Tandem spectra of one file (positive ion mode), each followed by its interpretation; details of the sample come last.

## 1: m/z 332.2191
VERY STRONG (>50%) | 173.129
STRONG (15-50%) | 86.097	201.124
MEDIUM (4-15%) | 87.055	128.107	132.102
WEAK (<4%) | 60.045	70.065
[M+H]+ of C15H29N3O5; a weak lead is Ser-Ile-Leu, CCC(C)C(NC(=O)C(N)CO)C(=O)NC(CC(C)C)C(=O)O or something close to it. Eluted at 3.7 min.
Assigned peaks: 201.124: C9H17N2O3+ (C6H13NO2 lost); 173.129: C8H17N2O2+ (C7H13NO3 lost); 132.102: C6H14NO2+; 128.107: C7H14NO+; 87.055: C3H7N2O+; 86.097: C5H12N+
Chance of each structure for C15H29N3O5 [M+H]+: Ser-Ile-Ile, CCC(C)C(NC(=O)C(NC(=O)C(N)CO)C(C)CC)C(=O)O, p=16%; Ser-Ile-Leu, CCC(C)C(NC(=O)C(N)CO)C(=O)NC(CC(C)C)C(=O)O, p=10%; Ser-Leu-Leu, CC(C)CC(NC(=O)C(CC(C)C)NC(=O)C(N)CO)C(=O)O, p=4%; Ser-Leu-Ile, CCC(C)C(NC(=O)C(CC(C)C)NC(=O)C(N)CO)C(=O)O, p=4%; something else, p=66%

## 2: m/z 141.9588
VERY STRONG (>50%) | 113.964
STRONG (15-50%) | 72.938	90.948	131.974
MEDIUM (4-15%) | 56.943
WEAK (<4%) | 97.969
Likely inorganic or metal-containing ion. Eluted at 2.5 min.

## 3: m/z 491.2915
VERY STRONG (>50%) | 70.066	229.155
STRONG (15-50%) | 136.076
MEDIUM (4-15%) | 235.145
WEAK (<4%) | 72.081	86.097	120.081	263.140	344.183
Candidate ion formulas, none certain: C30H39N2O4+ (91% of fragment height). If right, neutral C30H38N2O4, [M+H]+. Assuming C30H39N2O4+: fragment formulas: 235.145 C13H19N2O2+, 229.155 C11H21N2O3+, 136.076 C8H10NO+, 70.066 C4H8N+. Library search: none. Eluted at 4.7 min.

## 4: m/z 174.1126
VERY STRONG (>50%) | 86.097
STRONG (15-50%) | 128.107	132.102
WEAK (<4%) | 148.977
[M+H]+ of C8H15NO3; a weak lead is N-acetyl-l-leucine, CC(=O)NC(CC(C)C)C(=O)O or something close to it. Eluted at 4.1 min.
Assigned peaks: 132.102: C6H14NO2+ (C2H2O lost); 128.107: C7H14NO+ (CH2O2 lost); 86.097: C5H12N+ (C3H4O3 lost)
Chance of each structure for C8H15NO3 [M+H]+: N-acetyl-l-leucine, CC(=O)NC(CC(C)C)C(=O)O, p=56%; N-Acetyl-allo-isoleucine, CCC(C)C(NC(C)=O)C(=O)O, p=6%; something else, p=38%

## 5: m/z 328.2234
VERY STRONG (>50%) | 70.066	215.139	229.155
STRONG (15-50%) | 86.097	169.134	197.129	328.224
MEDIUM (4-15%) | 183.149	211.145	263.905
[M+H]+ of C16H29N3O4; a weak lead is Diprotin B, CC(C)CC(NC(=O)C1CCCN1C(=O)C(N)C(C)C)C(=O)O or something close to it. Likely class: Carboxylic acids and derivatives. Eluted at 3.3 min.
Assigned peaks: 328.224: C16H30N3O4+ (precursor); 229.155: C11H21N2O3+ (C5H9NO lost); 215.139: C10H19N2O3+ (C6H11NO lost); 211.145: C11H19N2O2+ (C5H11NO2 lost); 197.129: C10H17N2O2+ (C6H13NO2 lost); 183.149: C10H19N2O+ (C6H11NO3 lost); 169.134: C9H17N2O+ (C7H13NO3 lost); 86.097: C5H12N+; 70.066: C4H8N+
Chance of each structure for C16H29N3O4 [M+H]+: Diprotin B, CC(C)CC(NC(=O)C1CCCN1C(=O)C(N)C(C)C)C(=O)O, p=30%; CCC(C)C(NC(=O)C1CCCN1C(=O)C(N)C(C)C)C(=O)O, p=11%; something else, p=59%

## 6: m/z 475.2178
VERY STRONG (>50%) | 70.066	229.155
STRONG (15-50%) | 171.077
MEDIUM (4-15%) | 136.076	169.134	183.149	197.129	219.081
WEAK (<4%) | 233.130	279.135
Small ions: 171.077 C7H11N2O3+, 136.076 C8H10NO+, 70.066 C4H8N+. No formula scored well. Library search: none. Eluted at 4.0 min.

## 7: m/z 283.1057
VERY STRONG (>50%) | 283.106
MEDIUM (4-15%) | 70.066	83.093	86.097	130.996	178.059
Ion formula probably C14H16N2NaO3+. Eluted at 4.2 min.
Assigned peaks: 283.106: C14H16N2NaO3+ (precursor); 86.097: C5H12N+ (C9H4NNaO3 lost); 70.066: C4H8N+

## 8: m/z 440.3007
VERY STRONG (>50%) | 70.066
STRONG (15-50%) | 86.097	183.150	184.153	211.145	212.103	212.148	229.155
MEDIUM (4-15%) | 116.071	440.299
Small ions: 116.071 C5H10NO2+, 86.097 C5H12N+, 70.066 C4H8N+. No formula scored well. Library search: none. Eluted at 4.9 min.

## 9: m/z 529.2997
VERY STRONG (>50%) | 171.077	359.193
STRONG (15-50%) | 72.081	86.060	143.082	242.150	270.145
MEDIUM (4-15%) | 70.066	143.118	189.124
C23H41N6O8+; most likely C23H40N6O8 as [M+H]+. No structure assigned. Eluted at 3.8 min.
Assigned peaks: 359.193: C15H27N4O6+ (C8H14N2O2 lost); 270.145: C12H20N3O4+; 242.150: C11H20N3O3+; 189.124: C8H17N2O3+; 171.077: C7H11N2O3+; 143.118: C7H15N2O+; 143.082: C6H11N2O2+; 86.060: C4H8NO+; 72.081: C4H10N+; 70.066: C4H8N+

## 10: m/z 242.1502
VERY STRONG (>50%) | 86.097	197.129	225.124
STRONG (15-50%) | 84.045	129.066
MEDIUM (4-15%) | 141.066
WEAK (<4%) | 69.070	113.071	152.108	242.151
[M+H]+ of C11H19N3O3; a weak lead is CC(C)CC1NC(=O)C(CCC(N)=O)NC1=O or something close to it. Eluted at 2.3 min.
Assigned peaks: 242.151: C11H20N3O3+ (precursor); 225.124: C11H17N2O3+ (NH3 lost); 197.129: C10H17N2O2+ (CH3NO lost); 141.066: C6H9N2O2+ (C5H11NO lost); 129.066: C5H9N2O2+ (C6H11NO lost); 86.097: C5H12N+ (C6H8N2O3 lost); 84.045: C4H6NO+ (C7H14N2O2 lost)
Chance of each structure for C11H19N3O3 [M+H]+: CC(C)CC1NC(=O)C(CCC(N)=O)NC1=O, p=64%; 3-(5-butan-2-yl-3,6-dioxopiperazin-2-yl)propanamide, CCC(C)C1NC(=O)C(CCC(N)=O)NC1=O (in silico), p=3%; something else, p=33%

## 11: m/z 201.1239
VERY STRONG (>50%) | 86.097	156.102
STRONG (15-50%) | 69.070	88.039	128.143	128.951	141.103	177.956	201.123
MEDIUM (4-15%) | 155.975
Ion formula probably C9H17N2O3+. Eluted at 5.1 min.
Assigned peaks: 201.123: C9H17N2O3+ (precursor); 156.102: C8H14NO2+ (CH3NO lost); 141.103: C7H13N2O+ (C2H4O2 lost); 88.039: C3H6NO2+ (C6H11NO lost); 86.097: C5H12N+ (C4H5NO3 lost); 69.070: C5H9+ (C4H8N2O3 lost)

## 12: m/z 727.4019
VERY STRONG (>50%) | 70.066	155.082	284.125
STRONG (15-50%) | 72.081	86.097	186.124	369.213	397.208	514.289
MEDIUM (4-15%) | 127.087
Ion formula probably C32H55N8O11+. Eluted at 4.6 min.
Assigned peaks: 284.125: C12H18N3O5+; 186.124: C8H16N3O2+; 155.082: C7H11N2O2+; 127.087: C6H11N2O+; 86.097: C5H12N+; 72.081: C4H10N+; 70.066: C4H8N+

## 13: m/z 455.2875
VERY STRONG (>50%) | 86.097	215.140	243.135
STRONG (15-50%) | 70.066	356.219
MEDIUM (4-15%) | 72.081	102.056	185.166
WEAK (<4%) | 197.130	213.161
C22H39N4O6+; most likely C22H38N4O6 as [M+H]+. No structure assigned. Eluted at 4.7 min.
Assigned peaks: 356.219: C17H30N3O5+ (C5H9NO lost); 243.135: C11H19N2O4+; 215.140: C10H19N2O3+; 185.166: C10H21N2O+; 102.056: C4H8NO2+; 86.097: C5H12N+; 72.081: C4H10N+; 70.066: C4H8N+
Chance of each structure for C22H38N4O6 [M+H]+: CCC(C)C1NC(=O)C(CCC(=O)O)NC(=O)C(C(C)CC)NC(=O)C(C(C)C)NC1=O (in silico), p=5%; CCC(C)C1NC(=O)C(CCC(=O)O)NC(=O)C(C(C)C)NC(=O)C(C(C)CC)NC1=O (in silico), p=3%; CCC(C)C1NC(=O)C(CCC(=O)O)NC(=O)C(CC(C)C)NC(=O)C(C(C)C)NC1=O (in silico), p=3%; something else, p=89%

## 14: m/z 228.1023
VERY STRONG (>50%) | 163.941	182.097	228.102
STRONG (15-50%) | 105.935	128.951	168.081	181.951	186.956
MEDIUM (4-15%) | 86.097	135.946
Composition C14H14NO2+; not identified further. This ion alone may not settle the call. Eluted at 4.2 min.

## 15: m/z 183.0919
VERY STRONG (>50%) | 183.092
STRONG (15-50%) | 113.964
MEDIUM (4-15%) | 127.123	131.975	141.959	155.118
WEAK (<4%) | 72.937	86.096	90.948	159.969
Likely inorganic or metal-containing ion. A better scan would help confirm this. Eluted at 4.2 min.

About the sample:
Organism: Akkermansia muciniphila
Acquired on: Q Exactive
Run details: setting: anaerobic culture; time: 48 h; extract: methanol-water (1:1); method: C18 reverse phase, positive mode, Q Exactive; medium: diluted BHI (5x) with added chemical compounds
Study: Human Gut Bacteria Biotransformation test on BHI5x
